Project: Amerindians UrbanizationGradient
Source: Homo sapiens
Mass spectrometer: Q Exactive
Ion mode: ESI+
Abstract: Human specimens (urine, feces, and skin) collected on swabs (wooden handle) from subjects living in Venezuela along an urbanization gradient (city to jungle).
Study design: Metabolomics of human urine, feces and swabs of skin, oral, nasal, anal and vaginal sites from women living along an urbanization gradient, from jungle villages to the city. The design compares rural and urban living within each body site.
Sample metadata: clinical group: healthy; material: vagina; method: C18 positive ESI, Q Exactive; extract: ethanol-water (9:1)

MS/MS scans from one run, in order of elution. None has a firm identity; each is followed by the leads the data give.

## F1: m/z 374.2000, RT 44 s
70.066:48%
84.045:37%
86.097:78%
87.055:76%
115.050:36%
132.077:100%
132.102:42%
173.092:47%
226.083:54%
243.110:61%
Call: Small ions: 115.050 C4H7N2O2+, 87.055 C3H7N2O+, 86.097 C5H12N+, 84.045 C4H6NO+, 70.066 C4H8N+. Possible markers: 84.045 (glutamate or glutamine fragment), 70.066 (proline immonium).

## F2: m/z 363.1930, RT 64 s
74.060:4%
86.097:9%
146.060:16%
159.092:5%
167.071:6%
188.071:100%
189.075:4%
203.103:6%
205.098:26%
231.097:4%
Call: Tentative composition C19H27N2O5+. (p = 0.73).
Assigned peaks: 74.060 C3H8NO+ | 86.097 C5H12N+ | 146.060 C9H8NO+ | 159.092 C10H11N2+ | 167.071 C9H11O3+ | 188.071 C11H10NO2+ | 203.103 C8H15N2O4+ | 205.098 C11H13N2O2+ | 231.097 C9H15N2O5+

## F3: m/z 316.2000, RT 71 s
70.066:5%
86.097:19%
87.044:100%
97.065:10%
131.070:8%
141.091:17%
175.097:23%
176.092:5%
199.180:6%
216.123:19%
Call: Small ions: 97.065 C6H9O+, 87.044 C4H7O2+, 86.097 C5H12N+, 70.066 C4H8N+. Possible markers: 86.097 (leucine or isoleucine immonium).

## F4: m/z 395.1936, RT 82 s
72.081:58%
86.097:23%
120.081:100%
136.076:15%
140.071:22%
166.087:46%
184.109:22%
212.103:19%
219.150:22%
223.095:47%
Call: Likely Gln-Thr-Phe, CC(O)C(NC(=O)C(N)CCC(N)=O)C(=O)NC(Cc1ccccc1)C(=O)O or a close isomer (C18H26N4O6, [M+H]+). (p = 0.73).
Candidates for C18H26N4O6 [M+H]+, with the chance of each: Gln-Thr-Phe, CC(O)C(NC(=O)C(N)CCC(N)=O)C(=O)NC(Cc1ccccc1)C(=O)O 73% | not listed 27%
Assigned peaks: 72.081 C4H10N+ | 86.097 C5H12N+ | 120.081 C8H10N+ | 136.076 C8H10NO+ | 140.071 C7H10NO2+ | 166.087 C9H12NO2+ | 184.109 C8H14N3O2+ | 212.103 C9H14N3O3+ | 219.150 C13H19N2O+ | 223.095 C10H13N3O3+•

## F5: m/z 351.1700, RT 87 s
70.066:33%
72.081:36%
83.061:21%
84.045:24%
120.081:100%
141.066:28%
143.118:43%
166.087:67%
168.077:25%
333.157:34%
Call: Small ions: 141.066 C6H9N2O2+, 120.081 C8H10N+, 84.045 C4H6NO+, 83.061 C4H7N2+, 72.081 C4H10N+, 70.066 C4H8N+. Possible markers: 120.081 (phenylalanine immonium), 84.045 (glutamate or glutamine fragment), 70.066 (proline immonium). Tentative formulas, best first: C13H27N4O5S+ 0.11.

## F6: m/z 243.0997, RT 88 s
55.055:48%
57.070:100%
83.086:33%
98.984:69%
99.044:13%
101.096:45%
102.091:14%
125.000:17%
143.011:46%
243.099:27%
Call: [M+H]+ of C8H19O6P; best candidate, uncertain: 2-butoxyethyl 2-hydroxyethyl hydrogen phosphate, CCCCOCCOP(=O)(O)OCCO. (p = 0.70).
Candidates for C8H19O6P [M+H]+, with the chance of each: 2-butoxyethyl 2-hydroxyethyl hydrogen phosphate, CCCCOCCOP(=O)(O)OCCO 70% | 2-(2-butoxyethoxy)ethyl dihydrogen phosphate, CCCCOCCOCCOP(=O)(O)O 5% | not listed 25%
Assigned peaks: 55.055 C4H7+ | 57.070 C4H9+ | 83.086 C6H11+ | 98.984 H4O4P+ | 99.044 C5H7O2+ | 101.096 C6H13O+ | 125.000 C2H6O4P+ | 143.011 C2H8O5P+ | 243.099 precursor

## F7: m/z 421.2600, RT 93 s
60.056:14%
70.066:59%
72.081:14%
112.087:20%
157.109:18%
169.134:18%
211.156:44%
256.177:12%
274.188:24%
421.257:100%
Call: Small ions: 72.081 C4H10N+, 70.066 C4H8N+. Possible markers: 70.066 (proline immonium).

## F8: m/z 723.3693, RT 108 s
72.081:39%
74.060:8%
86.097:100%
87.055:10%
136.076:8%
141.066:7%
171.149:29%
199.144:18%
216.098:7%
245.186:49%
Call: Small ions: 141.066 C6H9N2O2+, 87.055 C3H7N2O+, 86.097 C5H12N+, 74.060 C3H8NO+, 72.081 C4H10N+. Possible markers: 86.097 (leucine or isoleucine immonium).

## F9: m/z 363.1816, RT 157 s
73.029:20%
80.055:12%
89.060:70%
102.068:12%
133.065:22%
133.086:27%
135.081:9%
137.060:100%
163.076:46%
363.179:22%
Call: [M+H]+ of C20H26O6; best candidate, uncertain: Secoisolariciresinol, COc1cc(CC(CO)C(CO)Cc2ccc(O)c(OC)c2)ccc1O. (p = 0.58).
Candidates for C20H26O6 [M+H]+, with the chance of each: Secoisolariciresinol, COc1cc(CC(CO)C(CO)Cc2ccc(O)c(OC)c2)ccc1O 58% | Tetrahydrodehydrodiconiferyl alcohol, COc1cc(CC(CO)c2cc(CCCO)cc(OC)c2O)ccc1O 3% | not listed 39%
Assigned peaks: 73.029 C3H5O2+ | 89.060 C4H9O2+ | 133.065 C9H9O+ | 133.086 C6H13O3+ | 135.081 C9H11O+ | 137.060 C8H9O2+ | 163.076 C10H11O2+ | 363.179 precursor

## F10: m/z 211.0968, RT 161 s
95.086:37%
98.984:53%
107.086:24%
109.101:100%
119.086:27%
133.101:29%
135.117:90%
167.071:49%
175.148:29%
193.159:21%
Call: Ion C11H15O4+, likely [M+H]+ of C11H14O4; structure open. (p = 0.88).
Assigned peaks: 95.086 C7H11+ | 107.086 C8H11+ | 109.101 C8H13+ | 119.086 C9H11+ (C2H4O4 lost) | 133.101 C10H13+ (CH2O4 lost) | 167.071 C9H11O3+ (C2H4O lost)

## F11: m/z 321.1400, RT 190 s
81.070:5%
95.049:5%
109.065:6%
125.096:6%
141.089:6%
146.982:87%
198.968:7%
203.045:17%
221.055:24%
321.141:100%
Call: Small ions: 81.070 C6H9+.

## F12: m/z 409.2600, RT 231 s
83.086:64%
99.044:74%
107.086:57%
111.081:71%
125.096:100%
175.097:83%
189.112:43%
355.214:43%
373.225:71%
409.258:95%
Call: Tentative composition C23H37O6+. This spectrum alone may not be enough to confirm it. (p = 0.57).
Assigned peaks: 83.086 C6H11+ | 99.044 C5H7O2+ | 107.086 C8H11+ | 111.081 C7H11O+ | 175.097 C8H15O4+ | 189.112 C9H17O4+ | 355.214 C19H31O6+ (C4H6 lost) | 409.258 precursor

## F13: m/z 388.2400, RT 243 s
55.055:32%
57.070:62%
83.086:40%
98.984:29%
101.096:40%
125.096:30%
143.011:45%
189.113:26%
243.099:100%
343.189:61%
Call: Small ions: 83.086 C6H11+, 57.070 C4H9+, 55.055 C4H7+.

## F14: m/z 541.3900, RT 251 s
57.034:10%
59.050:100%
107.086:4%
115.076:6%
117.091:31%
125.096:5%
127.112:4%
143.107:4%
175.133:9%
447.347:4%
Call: Tentative formulas, best first: C34H53O5+ 0.71. If C34H53O5+: fragment formulas: 175.133 C9H19O3+, 143.107 C8H15O2+, 117.091 C6H13O2+, 115.076 C6H11O2+, 59.050 C3H7O+, 57.034 C3H5O+.

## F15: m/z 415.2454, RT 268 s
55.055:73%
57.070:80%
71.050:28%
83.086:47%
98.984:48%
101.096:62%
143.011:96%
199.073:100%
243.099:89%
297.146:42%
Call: Ion C18H40O8P+, likely [M+H]+ of C18H39O8P; structure open. (p = 0.95).
Candidates for C18H39O8P [M+H]+, with the chance of each: bis(2-butoxyethyl) 2-(3-hydroxybutoxy)ethyl phosphate, CCCCOCCOP(=O)(OCCOCCCC)OCCOCCC(C)O 24% | bis(2-butoxyethyl) 2-(4-hydroxybutoxy)ethyl phosphate, CCCCOCCOP(=O)(OCCOCCCC)OCCOCCCCO 3% | bis(2-butoxyethyl) 2-(2-hydroxybutoxy)ethyl phosphate, CCCCOCCOP(=O)(OCCOCCCC)OCCOCC(O)CC (in silico) 3% | not listed 70%
Assigned peaks: 55.055 C4H7+ | 57.070 C4H9+ | 71.050 C4H7O+ | 83.086 C6H11+ | 98.984 H4O4P+ | 101.096 C6H13O+ | 143.011 C2H8O5P+ | 199.073 C6H16O5P+ | 243.099 C8H20O6P+ | 297.146 C12H26O6P+

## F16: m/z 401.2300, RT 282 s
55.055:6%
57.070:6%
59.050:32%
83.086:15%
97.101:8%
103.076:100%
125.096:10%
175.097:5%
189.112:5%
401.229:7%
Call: Tentative composition C17H38O8P+. (p = 0.51).
Assigned peaks: 55.055 C4H7+ | 57.070 C4H9+ | 59.050 C3H7O+ | 83.086 C6H11+ | 97.101 C7H13+ | 103.076 C5H11O2+ | 175.097 C8H15O4+ | 189.112 C9H17O4+ | 401.229 precursor

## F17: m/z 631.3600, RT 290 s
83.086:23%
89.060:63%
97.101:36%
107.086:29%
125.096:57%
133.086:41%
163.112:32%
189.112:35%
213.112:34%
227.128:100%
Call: Small ions: 107.086 C8H11+, 97.101 C7H13+, 89.060 C4H9O2+, 83.086 C6H11+. Possible markers: 89.060 (polyethylene glycol unit). Tentative formulas, best first: C32H56O10P+ 0.15.

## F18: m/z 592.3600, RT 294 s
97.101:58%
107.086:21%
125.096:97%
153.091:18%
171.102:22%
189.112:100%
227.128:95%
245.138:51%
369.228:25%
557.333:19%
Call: Small ions: 107.086 C8H11+, 97.101 C7H13+. Tentative formulas, best first: C29H55NO9P+ 0.41; C31H50N3O8+ 0.22.

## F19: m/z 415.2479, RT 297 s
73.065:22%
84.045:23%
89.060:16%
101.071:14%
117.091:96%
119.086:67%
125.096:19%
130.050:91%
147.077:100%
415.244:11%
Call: Tentative composition C25H35O5+.

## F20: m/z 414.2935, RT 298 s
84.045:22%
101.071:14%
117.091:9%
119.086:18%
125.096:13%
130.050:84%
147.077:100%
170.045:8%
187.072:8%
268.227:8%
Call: Small ions: 147.077 C5H11N2O3+, 130.050 C5H8NO3+, 119.086 C9H11+, 101.071 C4H9N2O+, 84.045 C4H6NO+. Possible markers: 84.045 (glutamate or glutamine fragment).

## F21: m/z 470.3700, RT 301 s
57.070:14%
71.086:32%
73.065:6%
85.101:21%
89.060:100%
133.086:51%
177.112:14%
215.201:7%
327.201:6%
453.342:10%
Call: Tentatively CCCCCCCCCOCCOCCOCCOCCOCCOCCOCCO or a related isomer (C23H48O8, [M+NH4]+). (p = 0.52).
Candidates for C23H48O8 [M+NH4]+, with the chance of each: CCCCCCCCCOCCOCCOCCOCCOCCOCCOCCO 41% | CCC(C)CCCCCOCCOCCOCCOCCOCCOCCOCCO (in silico) 3% | CC(C)CCCCCCOCCOCCOCCOCCOCCOCCOCCO (in silico) 3% | not listed 53%
Assigned peaks: 57.070 C4H9+ | 71.086 C5H11+ | 73.065 C4H9O+ | 85.101 C6H13+ | 89.060 C4H9O2+ | 133.086 C6H13O3+ | 177.112 C8H17O4+ | 215.201 C13H27O2+ | 327.201 C14H31O8+ | 453.342 C23H49O8+ (NH3 lost)

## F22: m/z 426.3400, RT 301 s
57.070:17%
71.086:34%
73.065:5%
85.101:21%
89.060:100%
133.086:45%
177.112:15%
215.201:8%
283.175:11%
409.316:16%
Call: Tentatively CCCCCCCCCOCCOCCOCCOCCOCCOCCO or a related isomer (C21H44O7, [M+NH4]+). Likely class: Organooxygen compounds. (p = 0.51).
Candidates for C21H44O7 [M+NH4]+, with the chance of each: CCCCCCCCCOCCOCCOCCOCCOCCOCCO 37% | CC(C)CCCCCCOCCOCCOCCOCCOCCOCCO (in silico) 4% | not listed 59%
Assigned peaks: 57.070 C4H9+ | 71.086 C5H11+ | 73.065 C4H9O+ | 85.101 C6H13+ | 89.060 C4H9O2+ | 133.086 C6H13O3+ | 177.112 C8H17O4+ | 215.201 C13H27O2+ | 283.175 C12H27O7+ | 409.316 C21H45O7+ (NH3 lost)

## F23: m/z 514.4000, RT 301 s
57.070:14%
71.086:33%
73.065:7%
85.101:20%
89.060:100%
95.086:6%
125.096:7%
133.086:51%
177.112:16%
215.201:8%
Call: Small ions: 95.086 C7H11+, 89.060 C4H9O2+, 85.101 C6H13+, 73.065 C4H9O+, 71.086 C5H11+, 57.070 C4H9+. Possible markers: 89.060 (polyethylene glycol unit).

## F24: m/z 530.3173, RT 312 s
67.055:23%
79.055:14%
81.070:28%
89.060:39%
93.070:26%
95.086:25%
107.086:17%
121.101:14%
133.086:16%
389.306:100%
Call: Small ions: 107.086 C8H11+, 95.086 C7H11+, 93.070 C7H9+, 89.060 C4H9O2+, 81.070 C6H9+, 79.055 C6H7+, 67.055 C5H7+. Possible markers: 89.060 (polyethylene glycol unit). Tentative formulas, best first: C27H48NO7S+ 0.19.

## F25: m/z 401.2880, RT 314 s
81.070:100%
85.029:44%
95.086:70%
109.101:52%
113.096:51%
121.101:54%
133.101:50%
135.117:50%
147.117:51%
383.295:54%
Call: Small ions: 147.117 C11H15+, 135.117 C10H15+, 133.101 C10H13+, 109.101 C8H13+, 95.086 C7H11+, 85.029 C4H5O2+, 81.070 C6H9+.

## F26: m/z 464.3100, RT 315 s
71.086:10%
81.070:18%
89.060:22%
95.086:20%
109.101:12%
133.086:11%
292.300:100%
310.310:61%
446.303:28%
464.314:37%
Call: Small ions: 109.101 C8H13+, 95.086 C7H11+, 89.060 C4H9O2+, 81.070 C6H9+, 71.086 C5H11+. Possible markers: 89.060 (polyethylene glycol unit). Tentative formulas, best first: C25H42N3O5+ 0.40.

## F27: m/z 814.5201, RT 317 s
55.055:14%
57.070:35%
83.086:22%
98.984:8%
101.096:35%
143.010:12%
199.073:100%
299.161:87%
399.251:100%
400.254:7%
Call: [2M+NH4]+ of C18H39O7P; best candidate, uncertain: Tri(butoxyethyl)phosphate, CCCCOCCOP(=O)(OCCOCCCC)OCCOCCCC. This ion alone may not settle the call. (p = 0.59).
Assigned peaks: 55.055 C4H7+ | 57.070 C4H9+ | 83.086 C6H11+ | 98.984 H4O4P+ | 101.096 C6H13O+ | 143.010 C2H8O5P+ | 199.073 C6H16O5P+ | 299.161 C12H28O6P+ | 399.251 C18H40O7P+

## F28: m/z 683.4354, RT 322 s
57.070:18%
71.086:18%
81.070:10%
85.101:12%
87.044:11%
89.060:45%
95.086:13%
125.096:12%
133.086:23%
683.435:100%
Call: Tentative composition C35H64NaO11+. This ion alone may not settle the call. (p = 0.68).
Assigned peaks: 57.070 C4H9+ | 71.086 C5H11+ | 81.070 C6H9+ | 85.101 C6H13+ | 87.044 C4H7O2+ | 89.060 C4H9O2+ | 95.086 C7H11+ | 133.086 C6H13O3+ | 683.435 precursor

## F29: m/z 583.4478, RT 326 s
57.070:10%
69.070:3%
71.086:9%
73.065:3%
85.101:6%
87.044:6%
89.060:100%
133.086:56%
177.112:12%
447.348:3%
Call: Small ions: 89.060 C4H9O2+, 87.044 C4H7O2+, 85.101 C6H13+, 71.086 C5H11+, 57.070 C4H9+. Possible markers: 89.060 (polyethylene glycol unit).

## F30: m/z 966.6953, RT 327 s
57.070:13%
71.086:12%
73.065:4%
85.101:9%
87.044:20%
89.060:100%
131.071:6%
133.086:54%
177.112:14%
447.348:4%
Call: Tentatively CCCCCCCCCCCCCOCCOCCOCCOCCOCCOCCOCCOCCOCCOCCOCCOCCOCCOCCOCCOCCOCCO or a related isomer (C47H96O18, [M+NH4]+). (p = 0.51).
Candidates for C47H96O18 [M+NH4]+, with the chance of each: CCCCCCCCCCCCCOCCOCCOCCOCCOCCOCCOCCOCCOCCOCCOCCOCCOCCOCCOCCOCCOCCO 28% | CC(C)CCCCCCCCCCOCCOCCOCCOCCOCCOCCOCCOCCOCCOCCOCCOCCOCCOCCOCCOCCOCCO 15% | not listed 57%
Assigned peaks: 57.070 C4H9+ | 71.086 C5H11+ | 73.065 C4H9O+ | 85.101 C6H13+ | 87.044 C4H7O2+ | 89.060 C4H9O2+ | 131.071 C6H11O3+ | 133.086 C6H13O3+ | 177.112 C8H17O4+

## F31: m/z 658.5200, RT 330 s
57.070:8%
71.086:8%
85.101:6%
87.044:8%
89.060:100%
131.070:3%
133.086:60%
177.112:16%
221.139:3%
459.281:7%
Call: Small ions: 89.060 C4H9O2+, 87.044 C4H7O2+, 85.101 C6H13+, 71.086 C5H11+, 57.070 C4H9+. Possible markers: 89.060 (polyethylene glycol unit).

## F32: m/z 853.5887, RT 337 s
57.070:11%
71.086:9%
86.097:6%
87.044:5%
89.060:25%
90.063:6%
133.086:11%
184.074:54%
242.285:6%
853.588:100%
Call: Small ions: 89.060 C4H9O2+, 87.044 C4H7O2+, 86.097 C5H12N+, 71.086 C5H11+, 57.070 C4H9+. Possible markers: 89.060 (polyethylene glycol unit).

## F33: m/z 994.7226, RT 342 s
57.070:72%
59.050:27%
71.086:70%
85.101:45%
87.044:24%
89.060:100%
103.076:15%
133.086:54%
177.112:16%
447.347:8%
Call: Ion C49H104NO18+, likely [M+NH4]+ of C49H100O18; structure open. (p = 0.76).
Candidates for C49H100O18 [M+NH4]+, with the chance of each: CCCCCCCCCCCCCCCOCCOCCOCCOCCOCCOCCOCCOCCOCCOCCOCCOCCOCCOCCOCCOCCOCCO 44% | not listed 56%
Assigned peaks: 57.070 C4H9+ | 59.050 C3H7O+ | 71.086 C5H11+ | 85.101 C6H13+ | 87.044 C4H7O2+ | 89.060 C4H9O2+ | 103.076 C5H11O2+ | 133.086 C6H13O3+ | 177.112 C8H17O4+ | 447.347 C28H47O4+

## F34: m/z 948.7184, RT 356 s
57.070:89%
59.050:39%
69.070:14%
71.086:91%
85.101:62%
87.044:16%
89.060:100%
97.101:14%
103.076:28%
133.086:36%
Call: Tentative composition C48H102NO16+. (p = 0.54).
Assigned peaks: 57.070 C4H9+ | 59.050 C3H7O+ | 69.070 C5H9+ | 71.086 C5H11+ | 85.101 C6H13+ | 87.044 C4H7O2+ | 89.060 C4H9O2+ | 97.101 C7H13+ | 103.076 C5H11O2+ | 133.086 C6H13O3+
